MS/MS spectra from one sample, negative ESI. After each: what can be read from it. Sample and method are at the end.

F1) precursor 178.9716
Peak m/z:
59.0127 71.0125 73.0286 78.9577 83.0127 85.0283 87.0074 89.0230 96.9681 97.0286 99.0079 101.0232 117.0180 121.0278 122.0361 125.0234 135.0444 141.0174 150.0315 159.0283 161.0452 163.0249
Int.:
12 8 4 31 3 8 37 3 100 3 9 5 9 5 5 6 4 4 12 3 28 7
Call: Reads as salt cluster ion (C2H5O6PNa-). Estimated probability 0.95.

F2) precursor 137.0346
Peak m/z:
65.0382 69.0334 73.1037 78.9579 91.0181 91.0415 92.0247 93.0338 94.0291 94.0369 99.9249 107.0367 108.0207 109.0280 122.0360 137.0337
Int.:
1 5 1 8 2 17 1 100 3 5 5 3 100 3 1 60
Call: Likely formula C6H6N2O2 ([M-H]-, ion C6H5N2O2-).

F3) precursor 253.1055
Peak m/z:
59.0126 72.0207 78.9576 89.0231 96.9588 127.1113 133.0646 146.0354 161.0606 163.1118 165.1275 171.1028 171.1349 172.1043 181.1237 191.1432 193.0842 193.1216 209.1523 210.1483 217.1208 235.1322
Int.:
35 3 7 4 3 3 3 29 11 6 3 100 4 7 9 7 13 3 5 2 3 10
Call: Best ion formula, uncertain: C13H17O5-. This spectrum alone may not be enough to confirm it.

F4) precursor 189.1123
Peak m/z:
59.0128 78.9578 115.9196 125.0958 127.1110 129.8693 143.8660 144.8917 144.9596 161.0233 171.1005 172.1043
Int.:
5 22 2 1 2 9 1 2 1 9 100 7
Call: Likely formula C9H18O4 ([M-H]-, ion C9H17O4-). Estimated probability 0.76.
Peaks:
  171.1005: C9H15O3- (H2O lost)
  59.0128: C2H3O2-

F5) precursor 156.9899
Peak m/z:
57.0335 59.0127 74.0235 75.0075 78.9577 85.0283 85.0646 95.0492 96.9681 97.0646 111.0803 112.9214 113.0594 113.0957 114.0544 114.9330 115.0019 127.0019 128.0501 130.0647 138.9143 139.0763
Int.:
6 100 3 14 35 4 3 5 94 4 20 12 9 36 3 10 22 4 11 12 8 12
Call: Mass differences fit C2H4O2 to 96.9681, H3PO4 to 59.0127. Small ions: 75.0075 C2H3O3-, 59.0127 C2H3O2-.

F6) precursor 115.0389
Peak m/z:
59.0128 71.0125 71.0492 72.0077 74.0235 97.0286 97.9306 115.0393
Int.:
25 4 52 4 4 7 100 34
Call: Likely formula C5H8O3 ([M-H]-, ion C5H7O3-).

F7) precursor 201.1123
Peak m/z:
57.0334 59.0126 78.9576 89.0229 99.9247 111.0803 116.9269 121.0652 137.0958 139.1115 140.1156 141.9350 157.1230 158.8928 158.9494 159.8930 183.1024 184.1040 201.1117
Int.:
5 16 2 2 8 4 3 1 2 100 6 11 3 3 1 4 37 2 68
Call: Small ions: 59.0126 C2H3O2-, 57.0334 C3H5O-.

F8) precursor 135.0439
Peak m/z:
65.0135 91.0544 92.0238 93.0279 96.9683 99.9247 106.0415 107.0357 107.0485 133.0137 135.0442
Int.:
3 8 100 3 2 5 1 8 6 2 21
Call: Likely formula C8H8O2 ([M-H]-, ion C8H7O2-).

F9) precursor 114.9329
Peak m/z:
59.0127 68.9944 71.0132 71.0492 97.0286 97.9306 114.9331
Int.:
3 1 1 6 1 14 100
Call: Not annotated.

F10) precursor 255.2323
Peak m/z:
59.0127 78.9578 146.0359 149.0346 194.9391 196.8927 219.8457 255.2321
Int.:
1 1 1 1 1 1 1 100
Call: Best ion formula, uncertain: C16H31O2-.

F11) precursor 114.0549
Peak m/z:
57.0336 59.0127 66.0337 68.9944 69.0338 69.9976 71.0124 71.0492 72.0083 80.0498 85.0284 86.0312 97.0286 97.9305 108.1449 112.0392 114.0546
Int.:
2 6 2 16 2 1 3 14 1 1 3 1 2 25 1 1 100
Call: Likely formula C5H9NO2 ([M-H]-, ion C5H8NO2-).

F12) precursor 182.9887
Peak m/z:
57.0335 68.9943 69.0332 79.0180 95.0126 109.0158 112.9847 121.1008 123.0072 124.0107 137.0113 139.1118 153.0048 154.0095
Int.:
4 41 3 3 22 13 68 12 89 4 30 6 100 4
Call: Likely formula C3H2F6O2 ([M-H]-, ion C3HF6O2-).

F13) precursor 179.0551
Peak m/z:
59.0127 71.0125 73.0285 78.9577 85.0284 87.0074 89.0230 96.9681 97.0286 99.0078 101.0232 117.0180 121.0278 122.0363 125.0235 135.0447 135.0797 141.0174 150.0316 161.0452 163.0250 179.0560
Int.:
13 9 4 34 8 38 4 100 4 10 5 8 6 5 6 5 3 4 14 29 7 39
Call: Composition C6H11O6-; not identified further. Much of the strong signal is not assigned to this ion.

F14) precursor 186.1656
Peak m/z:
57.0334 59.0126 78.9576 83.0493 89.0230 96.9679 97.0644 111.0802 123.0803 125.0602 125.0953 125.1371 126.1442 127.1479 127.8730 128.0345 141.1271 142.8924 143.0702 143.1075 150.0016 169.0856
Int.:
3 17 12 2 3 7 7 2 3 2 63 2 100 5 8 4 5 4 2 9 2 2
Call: Mass differences fit C2H4O2 to 126.1442.

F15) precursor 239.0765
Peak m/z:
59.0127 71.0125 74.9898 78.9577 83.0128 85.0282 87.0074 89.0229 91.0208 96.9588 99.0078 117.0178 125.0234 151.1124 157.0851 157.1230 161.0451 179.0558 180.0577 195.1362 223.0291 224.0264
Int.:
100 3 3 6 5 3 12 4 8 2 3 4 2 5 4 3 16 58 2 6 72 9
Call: Composition C8H15O8-; not identified further.

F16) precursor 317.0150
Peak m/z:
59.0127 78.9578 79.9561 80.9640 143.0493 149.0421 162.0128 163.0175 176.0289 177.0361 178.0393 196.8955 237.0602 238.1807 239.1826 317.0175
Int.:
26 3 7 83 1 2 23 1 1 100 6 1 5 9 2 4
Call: Likely formula C12H14O6S2 ([M-H]-, ion C12H13O6S2-). Estimated probability 0.83.
Peaks:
  177.0361: C10H9OS-
  162.0128: C9H6OS-•
  80.9640: HO3S-
  59.0127: C2H3O2-

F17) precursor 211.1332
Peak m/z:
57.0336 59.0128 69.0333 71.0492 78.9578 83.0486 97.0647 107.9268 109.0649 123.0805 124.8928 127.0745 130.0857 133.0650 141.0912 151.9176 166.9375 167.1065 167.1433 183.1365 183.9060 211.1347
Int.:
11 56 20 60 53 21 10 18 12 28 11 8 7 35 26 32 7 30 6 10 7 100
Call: Mass differences fit CO to 183.1365, CO2 to 167.1433. Small ions: 167.1433 C11H19O-, 141.0912 C8H13O2-, 59.0128 C2H3O2-, 57.0336 C3H5O-.

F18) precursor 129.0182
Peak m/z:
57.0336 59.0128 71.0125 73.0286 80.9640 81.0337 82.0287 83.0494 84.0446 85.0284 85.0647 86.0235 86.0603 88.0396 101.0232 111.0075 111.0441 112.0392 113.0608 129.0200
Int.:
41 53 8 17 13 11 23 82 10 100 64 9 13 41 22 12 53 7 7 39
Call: Composition C5H5O4-; not identified further.

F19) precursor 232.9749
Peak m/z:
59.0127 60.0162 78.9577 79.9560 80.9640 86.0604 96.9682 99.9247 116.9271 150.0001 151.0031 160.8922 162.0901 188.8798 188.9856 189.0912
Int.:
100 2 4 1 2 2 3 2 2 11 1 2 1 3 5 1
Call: Ranked ion formulas (unconfirmed): C7H5O7S- (47% of fragment height). Top candidate: [M-H]- of C7H6O7S. Small ions: 59.0127 C2H3O2-.

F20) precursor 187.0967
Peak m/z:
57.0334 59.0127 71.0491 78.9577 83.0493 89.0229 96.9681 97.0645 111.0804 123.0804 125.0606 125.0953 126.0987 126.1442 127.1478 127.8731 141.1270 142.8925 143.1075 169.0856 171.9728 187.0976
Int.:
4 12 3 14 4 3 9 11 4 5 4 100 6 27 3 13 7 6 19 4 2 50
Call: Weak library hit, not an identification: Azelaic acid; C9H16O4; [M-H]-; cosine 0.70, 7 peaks. Ranked ion formulas (unconfirmed): C9H15O4- (53% of fragment height). Under C9H15O4-: main product ions: 125.0953 C8H13O-, 125.0606 C7H9O2-, 123.0804 C8H11O-, 111.0804 C7H11O-, 97.0645 C6H9O-, 59.0127 C2H3O2-, 57.0334 C3H5O-.

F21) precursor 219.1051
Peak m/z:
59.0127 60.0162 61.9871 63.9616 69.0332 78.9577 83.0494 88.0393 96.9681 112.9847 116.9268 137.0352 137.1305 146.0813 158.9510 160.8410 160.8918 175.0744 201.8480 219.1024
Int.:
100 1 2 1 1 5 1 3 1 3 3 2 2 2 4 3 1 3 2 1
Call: Ranked ion formulas (unconfirmed): C10H19O3S- (36% of fragment height). Small ions: 59.0127 C2H3O2-.

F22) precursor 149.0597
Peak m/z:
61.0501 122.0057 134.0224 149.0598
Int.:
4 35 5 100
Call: Best ion formula, uncertain: C9H9O2-.

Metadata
Organism listed for the study: Rattus norvegicus
MS platform: Thermo Q Exactive HF-X Orbitrap
Sample metadata: method: negative ion mode, reversed phase HSS T3; chromatography: Reversed phase; ACQUITY UPLC HSS T3 (100 x 2.1mm,1.8um); material: Rat H9C2 cell line
Title: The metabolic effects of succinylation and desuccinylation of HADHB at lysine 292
